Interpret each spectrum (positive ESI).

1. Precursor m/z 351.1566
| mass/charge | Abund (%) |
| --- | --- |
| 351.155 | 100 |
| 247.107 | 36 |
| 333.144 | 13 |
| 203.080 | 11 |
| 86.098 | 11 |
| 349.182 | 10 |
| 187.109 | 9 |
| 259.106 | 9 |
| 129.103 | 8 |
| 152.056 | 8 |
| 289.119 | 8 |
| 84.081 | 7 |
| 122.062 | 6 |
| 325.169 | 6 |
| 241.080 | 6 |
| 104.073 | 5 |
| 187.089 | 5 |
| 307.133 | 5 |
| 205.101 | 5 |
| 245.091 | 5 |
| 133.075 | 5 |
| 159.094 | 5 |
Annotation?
By mass alone: 133.075 C8H9N2+, 129.103 C6H13N2O+, 84.081 C5H10N+. Ranked ion formulas (unconfirmed): C17H23N2O6+ (64% of fragment height). Retention 128 s.

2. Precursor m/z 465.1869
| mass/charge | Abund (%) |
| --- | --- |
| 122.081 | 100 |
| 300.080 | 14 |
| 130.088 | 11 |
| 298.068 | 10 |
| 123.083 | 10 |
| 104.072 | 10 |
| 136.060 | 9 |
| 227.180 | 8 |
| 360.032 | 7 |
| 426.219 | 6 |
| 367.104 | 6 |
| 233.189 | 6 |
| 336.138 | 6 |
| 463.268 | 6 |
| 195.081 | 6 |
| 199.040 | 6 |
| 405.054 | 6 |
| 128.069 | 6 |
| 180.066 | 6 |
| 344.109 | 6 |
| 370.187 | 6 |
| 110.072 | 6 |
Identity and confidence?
By mass alone: 122.081 C4H12NO3+. Ranked ion formulas (unconfirmed): C22H29N2O9+ (60% of fragment height). Retention 238 s.

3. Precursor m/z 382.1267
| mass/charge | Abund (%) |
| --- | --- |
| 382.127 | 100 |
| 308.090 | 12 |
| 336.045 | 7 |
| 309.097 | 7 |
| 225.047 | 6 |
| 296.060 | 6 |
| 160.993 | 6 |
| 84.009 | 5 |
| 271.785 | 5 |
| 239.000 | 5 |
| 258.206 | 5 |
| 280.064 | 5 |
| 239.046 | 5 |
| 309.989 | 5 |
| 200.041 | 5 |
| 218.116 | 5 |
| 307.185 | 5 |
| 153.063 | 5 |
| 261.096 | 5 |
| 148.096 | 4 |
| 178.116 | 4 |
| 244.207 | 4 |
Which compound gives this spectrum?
Tentative composition C19H21NNaO6+. Another ion of the same compound would help confirm this. Retention 247 s.

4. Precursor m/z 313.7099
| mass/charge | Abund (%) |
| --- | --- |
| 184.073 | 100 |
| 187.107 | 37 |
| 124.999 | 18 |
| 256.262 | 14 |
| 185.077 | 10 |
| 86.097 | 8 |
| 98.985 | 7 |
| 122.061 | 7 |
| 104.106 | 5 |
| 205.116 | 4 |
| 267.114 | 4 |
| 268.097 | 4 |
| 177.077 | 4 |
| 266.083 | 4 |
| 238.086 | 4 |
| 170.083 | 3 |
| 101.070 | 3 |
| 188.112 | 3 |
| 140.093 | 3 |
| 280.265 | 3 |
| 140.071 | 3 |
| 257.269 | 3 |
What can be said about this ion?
By mass alone: 86.097 C5H12N+. Retention 301 s.

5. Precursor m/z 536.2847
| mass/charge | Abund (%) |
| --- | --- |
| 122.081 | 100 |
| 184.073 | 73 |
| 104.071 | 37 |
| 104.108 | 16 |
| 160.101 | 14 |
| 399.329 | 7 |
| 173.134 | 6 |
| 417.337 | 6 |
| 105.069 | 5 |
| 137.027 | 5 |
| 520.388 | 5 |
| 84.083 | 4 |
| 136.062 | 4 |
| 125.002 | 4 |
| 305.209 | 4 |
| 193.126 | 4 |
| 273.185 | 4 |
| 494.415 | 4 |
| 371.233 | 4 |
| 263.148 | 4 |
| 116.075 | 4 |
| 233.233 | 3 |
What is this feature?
By mass alone: 122.081 C4H12NO3+, 104.071 C4H10NO2+. Retention 353 s.

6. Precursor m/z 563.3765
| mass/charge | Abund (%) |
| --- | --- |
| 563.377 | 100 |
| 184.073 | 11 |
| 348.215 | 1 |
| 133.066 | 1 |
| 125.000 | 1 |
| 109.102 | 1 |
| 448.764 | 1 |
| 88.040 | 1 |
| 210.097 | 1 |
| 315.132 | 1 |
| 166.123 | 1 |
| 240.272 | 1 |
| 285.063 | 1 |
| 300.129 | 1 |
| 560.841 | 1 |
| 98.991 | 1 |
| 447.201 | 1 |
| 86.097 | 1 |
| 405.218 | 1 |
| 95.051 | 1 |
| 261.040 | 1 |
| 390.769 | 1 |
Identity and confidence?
By mass alone: 86.097 C5H12N+. Retention 366 s.

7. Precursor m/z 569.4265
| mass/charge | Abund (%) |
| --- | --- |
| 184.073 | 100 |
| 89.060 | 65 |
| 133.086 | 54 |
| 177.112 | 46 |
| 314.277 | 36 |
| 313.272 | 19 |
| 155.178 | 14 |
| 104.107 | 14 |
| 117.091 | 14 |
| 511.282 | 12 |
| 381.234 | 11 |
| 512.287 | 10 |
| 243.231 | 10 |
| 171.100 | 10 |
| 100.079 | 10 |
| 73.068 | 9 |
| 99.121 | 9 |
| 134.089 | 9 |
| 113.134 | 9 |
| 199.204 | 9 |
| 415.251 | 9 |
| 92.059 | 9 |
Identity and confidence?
By mass alone: 133.086 C6H13O3+, 104.107 C5H14NO+, 89.060 C4H9O2+. Retention 417 s.

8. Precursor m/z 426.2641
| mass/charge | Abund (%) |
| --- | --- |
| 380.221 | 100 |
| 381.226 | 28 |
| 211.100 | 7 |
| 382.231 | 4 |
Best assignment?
Precursor loses C2H6O to 380.221. Ranked ion formulas (unconfirmed): C26H36NO4+ (56% of fragment height). If right, neutral C26H35NO4, [M+H]+. Retention 539 s.

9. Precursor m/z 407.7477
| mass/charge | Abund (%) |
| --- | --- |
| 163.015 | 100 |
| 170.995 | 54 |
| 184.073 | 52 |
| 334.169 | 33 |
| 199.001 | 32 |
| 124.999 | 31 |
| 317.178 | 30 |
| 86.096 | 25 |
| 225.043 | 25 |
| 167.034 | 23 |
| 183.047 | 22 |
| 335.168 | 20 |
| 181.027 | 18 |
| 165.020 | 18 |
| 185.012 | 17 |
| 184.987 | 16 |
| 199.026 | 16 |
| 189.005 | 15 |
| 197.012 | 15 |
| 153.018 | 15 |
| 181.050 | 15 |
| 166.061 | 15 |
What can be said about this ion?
By mass alone: 86.096 C5H12N+. Retention 793 s.

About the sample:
Instrument: impact
Preparation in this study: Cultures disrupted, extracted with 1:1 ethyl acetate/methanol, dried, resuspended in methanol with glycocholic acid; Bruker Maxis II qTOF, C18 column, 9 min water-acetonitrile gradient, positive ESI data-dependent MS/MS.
Run type: medium control
Time: 72 h
Medium: Soothill artificial sputum medium
Setting: static 24-well plate, 37 C
Project: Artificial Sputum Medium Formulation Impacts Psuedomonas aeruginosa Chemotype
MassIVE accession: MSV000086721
